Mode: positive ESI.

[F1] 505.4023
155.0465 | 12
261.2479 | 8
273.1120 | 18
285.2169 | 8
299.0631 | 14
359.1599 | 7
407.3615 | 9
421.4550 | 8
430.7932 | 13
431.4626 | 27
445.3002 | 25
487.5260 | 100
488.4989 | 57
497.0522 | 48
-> Ion formula probably C30H53N2O4+. A better scan would help confirm this. Some main peaks are unassigned, so the spectrum may be mixed. RT = 959 s

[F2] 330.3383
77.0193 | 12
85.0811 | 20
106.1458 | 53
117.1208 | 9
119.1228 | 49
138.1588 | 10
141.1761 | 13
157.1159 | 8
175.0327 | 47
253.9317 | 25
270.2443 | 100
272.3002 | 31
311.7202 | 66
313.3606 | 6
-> Ion formula probably C20H44NO2+. Some main peaks are unassigned, so the spectrum may be mixed. RT = 949 s

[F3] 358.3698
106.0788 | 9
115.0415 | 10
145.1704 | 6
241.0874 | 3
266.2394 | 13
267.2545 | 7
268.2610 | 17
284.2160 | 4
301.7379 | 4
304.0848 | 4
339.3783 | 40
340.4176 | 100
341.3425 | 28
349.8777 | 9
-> Ion formula probably C22H48NO2+. RT = 972 s

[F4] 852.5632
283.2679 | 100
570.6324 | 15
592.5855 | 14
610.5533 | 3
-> Ion formula probably C43H83NO13P+. Some main peaks are unassigned, so the spectrum may be mixed. RT = 949 s

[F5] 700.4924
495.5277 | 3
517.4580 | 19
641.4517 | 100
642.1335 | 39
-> Ion formula probably C36H72NNaO8P+. A better scan would help confirm this. RT = 967 s

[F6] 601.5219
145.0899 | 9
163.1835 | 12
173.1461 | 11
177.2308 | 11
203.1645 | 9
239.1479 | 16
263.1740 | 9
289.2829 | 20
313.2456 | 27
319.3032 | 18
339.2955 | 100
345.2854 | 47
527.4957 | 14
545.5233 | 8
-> The ion is C39H69O4+. A better scan would help confirm this. Some main peaks are unassigned, so the spectrum may be mixed. RT = 965 s

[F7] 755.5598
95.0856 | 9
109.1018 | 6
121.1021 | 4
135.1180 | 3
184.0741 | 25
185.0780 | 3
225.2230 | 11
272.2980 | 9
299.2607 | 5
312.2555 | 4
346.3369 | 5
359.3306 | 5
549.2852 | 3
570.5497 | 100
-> Fragments with one fitting formula: 109.1018 C8H13+, 95.0856 C7H11+. RT = 960 s

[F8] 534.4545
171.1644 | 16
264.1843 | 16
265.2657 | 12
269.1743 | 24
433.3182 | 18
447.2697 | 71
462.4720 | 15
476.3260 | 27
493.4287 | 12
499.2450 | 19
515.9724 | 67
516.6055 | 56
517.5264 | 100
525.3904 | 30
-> Ion formula probably C33H60NO4+. A better scan would help confirm this. Some main peaks are unassigned, so the spectrum may be mixed. RT = 957 s

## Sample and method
Organism or sample type: Homo sapiens
Instrument: LTQ Orbitrap Velos
Study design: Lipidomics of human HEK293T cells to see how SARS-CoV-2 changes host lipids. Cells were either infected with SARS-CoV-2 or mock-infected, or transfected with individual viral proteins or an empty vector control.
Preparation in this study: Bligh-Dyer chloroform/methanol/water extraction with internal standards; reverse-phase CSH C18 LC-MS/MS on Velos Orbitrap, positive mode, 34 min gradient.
This injection: treatment: viral protein orf10 plasmid; strain: HEK293T; material: cells; time: 48 h
Study: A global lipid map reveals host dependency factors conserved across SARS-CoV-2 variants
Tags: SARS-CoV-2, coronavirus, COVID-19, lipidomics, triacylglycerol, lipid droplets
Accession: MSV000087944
